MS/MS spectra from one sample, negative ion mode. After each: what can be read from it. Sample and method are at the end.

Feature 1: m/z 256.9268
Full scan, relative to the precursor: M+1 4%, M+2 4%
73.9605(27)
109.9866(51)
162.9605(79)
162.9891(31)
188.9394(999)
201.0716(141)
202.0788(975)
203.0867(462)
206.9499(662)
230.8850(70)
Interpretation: Likely inorganic or metal-containing ion. (p = 0.80). Eluted at 7.6 min. Collision energy 30.

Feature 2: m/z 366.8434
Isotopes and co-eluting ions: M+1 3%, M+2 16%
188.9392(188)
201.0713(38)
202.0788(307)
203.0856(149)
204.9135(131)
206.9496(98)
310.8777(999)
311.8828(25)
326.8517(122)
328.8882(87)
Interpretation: Likely inorganic or metal-containing ion. (p = 0.80). Eluted at 7.5 min. Collision energy 30.

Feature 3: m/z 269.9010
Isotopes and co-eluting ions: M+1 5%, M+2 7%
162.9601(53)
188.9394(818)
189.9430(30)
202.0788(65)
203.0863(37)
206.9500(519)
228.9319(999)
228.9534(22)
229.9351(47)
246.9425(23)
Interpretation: Likely inorganic or metal-containing ion. (p = 0.80). Eluted at 7.6 min. Collision energy 30.

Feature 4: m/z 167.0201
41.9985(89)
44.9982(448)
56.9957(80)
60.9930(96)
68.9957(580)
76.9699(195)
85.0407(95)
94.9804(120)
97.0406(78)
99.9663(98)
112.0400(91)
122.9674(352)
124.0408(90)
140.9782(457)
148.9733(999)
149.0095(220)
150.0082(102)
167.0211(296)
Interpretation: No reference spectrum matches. No confident formula. Low-mass fragments fit 112.0400 C5H6NO2-. The spectrum may be mixed. Eluted at 7.6 min. Collision energy 30.

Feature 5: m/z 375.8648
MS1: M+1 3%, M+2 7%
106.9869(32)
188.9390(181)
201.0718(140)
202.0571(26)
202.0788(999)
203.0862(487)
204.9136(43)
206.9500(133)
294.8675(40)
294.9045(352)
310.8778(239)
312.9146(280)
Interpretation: Likely inorganic or metal-containing ion. (p = 0.80). Eluted at 7.5 min. Collision energy 30.

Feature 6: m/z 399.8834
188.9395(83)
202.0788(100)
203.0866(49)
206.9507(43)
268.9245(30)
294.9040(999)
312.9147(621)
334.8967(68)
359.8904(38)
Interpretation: Likely inorganic or metal-containing ion. (p = 0.80). Eluted at 7.6 min. Collision energy 30.

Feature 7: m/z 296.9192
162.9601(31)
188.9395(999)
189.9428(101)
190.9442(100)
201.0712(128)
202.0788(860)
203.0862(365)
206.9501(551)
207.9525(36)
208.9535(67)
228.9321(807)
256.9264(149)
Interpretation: Likely inorganic or metal-containing ion. (p = 0.80). Eluted at 7.6 min. Collision energy 30.

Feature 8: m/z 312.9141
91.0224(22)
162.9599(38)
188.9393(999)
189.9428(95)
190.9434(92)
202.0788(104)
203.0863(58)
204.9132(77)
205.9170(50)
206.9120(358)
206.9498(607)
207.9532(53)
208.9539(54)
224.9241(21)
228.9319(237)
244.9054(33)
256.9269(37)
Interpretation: Likely inorganic or metal-containing ion. (p = 0.80). Eluted at 7.6 min. Collision energy 30.

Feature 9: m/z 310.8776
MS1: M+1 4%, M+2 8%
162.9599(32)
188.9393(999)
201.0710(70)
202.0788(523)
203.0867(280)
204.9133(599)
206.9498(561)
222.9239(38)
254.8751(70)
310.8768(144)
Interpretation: Likely inorganic or metal-containing ion. (p = 0.80). Eluted at 7.5 min. Collision energy 30.

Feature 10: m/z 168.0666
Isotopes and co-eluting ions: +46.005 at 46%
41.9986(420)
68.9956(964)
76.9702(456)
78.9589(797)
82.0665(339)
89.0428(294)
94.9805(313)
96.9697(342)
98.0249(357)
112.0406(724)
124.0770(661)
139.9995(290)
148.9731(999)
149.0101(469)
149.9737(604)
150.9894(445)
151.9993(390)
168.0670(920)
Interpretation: Ion formula probably C8H10NO3-. This scan alone may not settle the call. Eluted at 7.5 min. Collision energy 30.

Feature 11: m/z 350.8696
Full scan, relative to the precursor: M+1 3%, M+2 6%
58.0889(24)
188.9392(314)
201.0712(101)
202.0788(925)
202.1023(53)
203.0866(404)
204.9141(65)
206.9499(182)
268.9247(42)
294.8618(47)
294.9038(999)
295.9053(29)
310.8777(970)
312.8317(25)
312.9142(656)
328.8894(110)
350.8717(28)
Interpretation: Likely inorganic or metal-containing ion. (p = 0.80). Eluted at 7.5 min. Collision energy 30.

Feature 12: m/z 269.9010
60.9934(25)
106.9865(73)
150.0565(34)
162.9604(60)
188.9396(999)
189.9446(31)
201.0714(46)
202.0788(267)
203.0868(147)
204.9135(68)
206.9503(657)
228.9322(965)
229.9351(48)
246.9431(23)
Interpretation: Likely inorganic or metal-containing ion. (p = 0.80). Eluted at 7.5 min. Collision energy 30.

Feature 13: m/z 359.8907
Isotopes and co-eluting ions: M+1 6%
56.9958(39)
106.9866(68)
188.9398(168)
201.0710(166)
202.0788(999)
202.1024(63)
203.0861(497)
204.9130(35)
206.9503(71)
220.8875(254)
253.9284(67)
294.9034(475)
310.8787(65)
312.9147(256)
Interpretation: Likely inorganic or metal-containing ion. (p = 0.80). Eluted at 7.6 min. Collision energy 30.

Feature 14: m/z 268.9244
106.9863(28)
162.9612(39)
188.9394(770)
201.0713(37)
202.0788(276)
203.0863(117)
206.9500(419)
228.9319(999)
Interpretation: Likely inorganic or metal-containing ion. (p = 0.80). Eluted at 7.5 min. Collision energy 30.

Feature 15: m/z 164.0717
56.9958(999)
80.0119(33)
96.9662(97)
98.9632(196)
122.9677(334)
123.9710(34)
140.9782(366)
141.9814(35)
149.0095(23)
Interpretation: Ion formula C9H10NO2-; adduct and structure open. This scan alone may not settle the call. Much of the strong signal is not assigned to this ion. The spectrum may be mixed. Eluted at 7.5 min. Collision energy 30.

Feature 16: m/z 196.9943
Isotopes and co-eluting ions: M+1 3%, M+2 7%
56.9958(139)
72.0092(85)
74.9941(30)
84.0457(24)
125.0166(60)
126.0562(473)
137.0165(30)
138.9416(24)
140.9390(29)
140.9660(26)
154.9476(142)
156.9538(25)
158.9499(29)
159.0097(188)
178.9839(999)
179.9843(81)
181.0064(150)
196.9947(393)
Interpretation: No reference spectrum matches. No confident formula. Neutral losses: H2O to 178.9839, C3H6 to 154.9476. Eluted at 7.5 min. Collision energy 30.

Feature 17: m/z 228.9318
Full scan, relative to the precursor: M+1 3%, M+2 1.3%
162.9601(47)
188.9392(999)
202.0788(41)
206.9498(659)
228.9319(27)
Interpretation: Likely inorganic or metal-containing ion. (p = 0.80). Eluted at 7.6 min. Collision energy 30.

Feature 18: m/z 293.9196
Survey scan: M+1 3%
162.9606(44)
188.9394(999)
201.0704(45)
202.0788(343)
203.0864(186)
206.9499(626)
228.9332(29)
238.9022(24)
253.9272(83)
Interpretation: Likely inorganic or metal-containing ion. (p = 0.80). Eluted at 7.5 min. Collision energy 30.

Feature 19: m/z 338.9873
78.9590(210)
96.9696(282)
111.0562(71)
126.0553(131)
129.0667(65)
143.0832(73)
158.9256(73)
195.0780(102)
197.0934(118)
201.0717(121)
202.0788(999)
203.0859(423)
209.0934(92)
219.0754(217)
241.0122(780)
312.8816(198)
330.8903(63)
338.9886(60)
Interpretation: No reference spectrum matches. No confident formula. Low-mass fragments fit 129.0667 C5H9N2O2-, 111.0562 C5H7N2O-. The spectrum may be mixed. Eluted at 7.5 min. Collision energy 30.

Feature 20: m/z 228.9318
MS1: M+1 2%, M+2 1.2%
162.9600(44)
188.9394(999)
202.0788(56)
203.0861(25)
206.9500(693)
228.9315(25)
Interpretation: Likely inorganic or metal-containing ion. (p = 0.80). Eluted at 7.5 min. Collision energy 30.

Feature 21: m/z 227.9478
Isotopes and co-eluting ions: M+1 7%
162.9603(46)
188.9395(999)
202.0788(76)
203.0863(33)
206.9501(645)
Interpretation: Likely inorganic or metal-containing ion. (p = 0.80). Eluted at 7.6 min. Collision energy 30.

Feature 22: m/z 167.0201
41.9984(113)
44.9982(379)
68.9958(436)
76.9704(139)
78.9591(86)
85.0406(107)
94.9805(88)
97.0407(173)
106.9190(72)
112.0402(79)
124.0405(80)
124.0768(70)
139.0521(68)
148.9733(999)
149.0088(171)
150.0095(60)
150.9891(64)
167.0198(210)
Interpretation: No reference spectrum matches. No confident formula. Low-mass fragments fit 112.0402 C5H6NO2-. The spectrum may be mixed. Eluted at 7.5 min. Collision energy 30.

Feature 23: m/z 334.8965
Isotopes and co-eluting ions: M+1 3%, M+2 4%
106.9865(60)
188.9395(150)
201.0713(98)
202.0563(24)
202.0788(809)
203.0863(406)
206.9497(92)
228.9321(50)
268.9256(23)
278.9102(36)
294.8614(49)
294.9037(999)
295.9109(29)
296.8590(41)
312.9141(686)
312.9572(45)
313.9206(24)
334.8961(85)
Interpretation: Likely inorganic or metal-containing ion. (p = 0.80). Eluted at 7.5 min. Collision energy 30.

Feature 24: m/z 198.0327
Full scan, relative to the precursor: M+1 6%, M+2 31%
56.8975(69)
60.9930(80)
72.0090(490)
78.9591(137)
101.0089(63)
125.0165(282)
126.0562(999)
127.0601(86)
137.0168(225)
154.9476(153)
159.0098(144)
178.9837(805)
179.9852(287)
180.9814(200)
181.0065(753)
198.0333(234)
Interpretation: Tentatively 2-Chloro-phenylalanine, NC(Cc1ccccc1Cl)C(=O)O or a related isomer (C9H10ClNO2, [M-H]-). Class: Carboxylic acids and derivatives. (p = 0.51). Eluted at 7.6 min. Collision energy 30.
Candidates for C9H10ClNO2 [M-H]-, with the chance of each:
- 2-Chloro-phenylalanine, NC(Cc1ccccc1Cl)C(=O)O: 0.37
- 3-chloro-phenylalanine, NC(Cc1cccc(Cl)c1)C(=O)O: 0.04
- not listed: 0.59
Fragment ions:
- 72.0090 C2H2NO2-
- 78.9591 CClO2-
- 125.0165 C7H6Cl- (loss of C2H3NO2)
- 126.0562 C6H8NO2- (loss of C3HCl)
- 137.0168 C8H6Cl- (loss of CH3NO2)
- 159.0098 C6H6ClNO2-•
- 181.0065 C9H6ClO2- (loss of NH3)
- 198.0333 C9H9ClNO2- precursor

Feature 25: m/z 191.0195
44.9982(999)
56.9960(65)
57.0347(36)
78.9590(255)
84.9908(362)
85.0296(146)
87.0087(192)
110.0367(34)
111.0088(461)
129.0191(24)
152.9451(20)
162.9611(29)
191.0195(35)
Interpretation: [M-H]- of C6H8O7; best candidate, uncertain: Citric acid, O=C(O)CC(O)(CC(=O)O)C(=O)O. Class: Carboxylic acids and derivatives. (p = 0.68) The spectrum may be mixed. Eluted at 7.5 min. Collision energy 30.
Candidates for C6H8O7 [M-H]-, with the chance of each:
- Citric acid, O=C(O)CC(O)(CC(=O)O)C(=O)O: 0.68
- 2-(formyloxymethyl)-2-hydroxybutanedioic acid, O=COCC(O)(CC(=O)O)C(=O)O: 0.08
- 2-(dioxiran-3-ylmethyl)-2-hydroxybutanedioic acid, O=C(O)CC(O)(CC1OO1)C(=O)O: 0.04
- not listed: 0.20
Fragment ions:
- 44.9982 CHO2-
- 85.0296 C4H5O2-
- 87.0087 C3H3O3-
- 111.0088 C5H3O3- (loss of CH4O4)
- 191.0195 C6H7O7- precursor

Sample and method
Instrument: Thermo Orbitrap Exploris 120
Run type: pooled QC
Run details: material: Tumor cells; chromatography: HILIC; ACQUITY UPLC BEH Amide (150 x 2.1 mm, 1.7 μm)
Title: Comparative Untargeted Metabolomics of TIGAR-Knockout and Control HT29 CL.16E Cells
